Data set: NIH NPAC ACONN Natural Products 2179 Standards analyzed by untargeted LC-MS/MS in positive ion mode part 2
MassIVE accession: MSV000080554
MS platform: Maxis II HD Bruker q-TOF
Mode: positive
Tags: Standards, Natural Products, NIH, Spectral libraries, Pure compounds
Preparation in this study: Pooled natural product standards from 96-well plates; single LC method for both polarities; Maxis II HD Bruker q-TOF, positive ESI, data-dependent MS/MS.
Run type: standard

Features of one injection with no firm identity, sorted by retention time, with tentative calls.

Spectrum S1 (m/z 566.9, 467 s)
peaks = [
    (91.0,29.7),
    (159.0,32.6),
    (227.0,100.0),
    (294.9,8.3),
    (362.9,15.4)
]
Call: Likely inorganic or metal-containing ion. Estimated probability 0.80.

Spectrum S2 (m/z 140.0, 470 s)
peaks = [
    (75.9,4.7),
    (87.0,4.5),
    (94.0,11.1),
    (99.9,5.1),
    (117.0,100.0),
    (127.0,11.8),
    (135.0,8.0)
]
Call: Likely inorganic or metal-containing ion. Estimated probability 0.80.

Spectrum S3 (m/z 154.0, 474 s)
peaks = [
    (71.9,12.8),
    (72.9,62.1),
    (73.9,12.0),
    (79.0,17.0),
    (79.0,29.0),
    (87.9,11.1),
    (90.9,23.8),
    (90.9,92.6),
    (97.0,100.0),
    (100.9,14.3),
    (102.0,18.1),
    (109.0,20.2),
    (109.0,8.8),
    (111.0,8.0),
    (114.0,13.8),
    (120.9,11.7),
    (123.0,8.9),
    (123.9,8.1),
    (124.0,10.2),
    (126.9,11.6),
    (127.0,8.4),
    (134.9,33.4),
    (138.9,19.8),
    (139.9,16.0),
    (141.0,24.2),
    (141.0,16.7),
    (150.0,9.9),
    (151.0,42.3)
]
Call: Likely inorganic or metal-containing ion. This scan alone may not settle the call. Estimated probability 0.75.

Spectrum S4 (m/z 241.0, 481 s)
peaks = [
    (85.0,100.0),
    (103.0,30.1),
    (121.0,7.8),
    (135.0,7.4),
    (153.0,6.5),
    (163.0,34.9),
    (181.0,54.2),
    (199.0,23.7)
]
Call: Likely inorganic or metal-containing ion. Estimated probability 0.80.

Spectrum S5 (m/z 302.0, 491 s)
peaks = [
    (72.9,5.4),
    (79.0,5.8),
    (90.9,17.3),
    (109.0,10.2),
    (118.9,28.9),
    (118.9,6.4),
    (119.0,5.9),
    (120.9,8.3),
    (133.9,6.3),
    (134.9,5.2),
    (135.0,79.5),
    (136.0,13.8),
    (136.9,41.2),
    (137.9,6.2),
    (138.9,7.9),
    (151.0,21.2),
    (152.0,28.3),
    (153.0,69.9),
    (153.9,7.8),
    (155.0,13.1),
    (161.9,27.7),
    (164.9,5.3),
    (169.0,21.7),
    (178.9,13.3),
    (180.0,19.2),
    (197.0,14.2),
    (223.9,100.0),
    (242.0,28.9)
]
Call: Likely inorganic or metal-containing ion. Estimated probability 0.80.

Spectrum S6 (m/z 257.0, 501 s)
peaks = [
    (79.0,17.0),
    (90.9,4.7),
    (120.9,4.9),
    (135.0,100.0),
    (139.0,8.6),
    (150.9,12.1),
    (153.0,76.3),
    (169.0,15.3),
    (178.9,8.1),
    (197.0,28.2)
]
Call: Likely inorganic or metal-containing ion. Estimated probability 0.80.

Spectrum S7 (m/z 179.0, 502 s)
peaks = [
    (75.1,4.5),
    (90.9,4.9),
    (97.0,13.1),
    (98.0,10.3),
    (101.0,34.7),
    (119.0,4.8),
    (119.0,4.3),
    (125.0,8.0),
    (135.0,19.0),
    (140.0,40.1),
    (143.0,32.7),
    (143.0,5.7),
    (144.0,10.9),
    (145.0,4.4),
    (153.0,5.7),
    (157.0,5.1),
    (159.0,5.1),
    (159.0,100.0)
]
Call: Best ion formula, uncertain: C4H12NaO2S2+. Another ion of the same compound would help confirm this.

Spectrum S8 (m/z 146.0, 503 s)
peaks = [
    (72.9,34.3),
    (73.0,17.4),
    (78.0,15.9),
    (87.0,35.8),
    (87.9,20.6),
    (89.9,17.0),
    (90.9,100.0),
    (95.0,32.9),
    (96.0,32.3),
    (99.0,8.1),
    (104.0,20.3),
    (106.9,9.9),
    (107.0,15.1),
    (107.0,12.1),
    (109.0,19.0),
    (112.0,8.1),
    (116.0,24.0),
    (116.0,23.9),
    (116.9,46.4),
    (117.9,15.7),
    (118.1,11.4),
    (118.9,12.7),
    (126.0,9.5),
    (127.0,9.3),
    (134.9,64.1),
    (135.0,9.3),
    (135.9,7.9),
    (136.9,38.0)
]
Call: Likely inorganic or metal-containing ion. This scan alone may not settle the call. Estimated probability 0.77.

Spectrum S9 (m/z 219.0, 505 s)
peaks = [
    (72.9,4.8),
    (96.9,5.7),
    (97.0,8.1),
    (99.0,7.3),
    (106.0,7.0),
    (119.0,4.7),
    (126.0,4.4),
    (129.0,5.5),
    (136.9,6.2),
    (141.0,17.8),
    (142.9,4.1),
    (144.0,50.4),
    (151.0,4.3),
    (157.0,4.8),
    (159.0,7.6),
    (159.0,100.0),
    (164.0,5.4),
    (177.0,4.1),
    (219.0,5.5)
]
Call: Likely inorganic or metal-containing ion. This scan alone may not settle the call. Estimated probability 0.76.

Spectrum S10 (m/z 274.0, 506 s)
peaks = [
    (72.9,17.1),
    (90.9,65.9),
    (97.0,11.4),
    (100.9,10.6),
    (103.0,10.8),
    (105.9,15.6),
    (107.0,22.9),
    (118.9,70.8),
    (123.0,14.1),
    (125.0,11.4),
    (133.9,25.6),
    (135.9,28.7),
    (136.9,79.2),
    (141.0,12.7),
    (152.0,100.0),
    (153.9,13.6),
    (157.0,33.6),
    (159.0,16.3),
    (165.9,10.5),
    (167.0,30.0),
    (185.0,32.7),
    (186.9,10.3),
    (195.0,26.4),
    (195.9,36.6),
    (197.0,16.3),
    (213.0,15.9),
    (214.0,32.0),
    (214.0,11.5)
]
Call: Likely inorganic or metal-containing ion. Estimated probability 0.80.
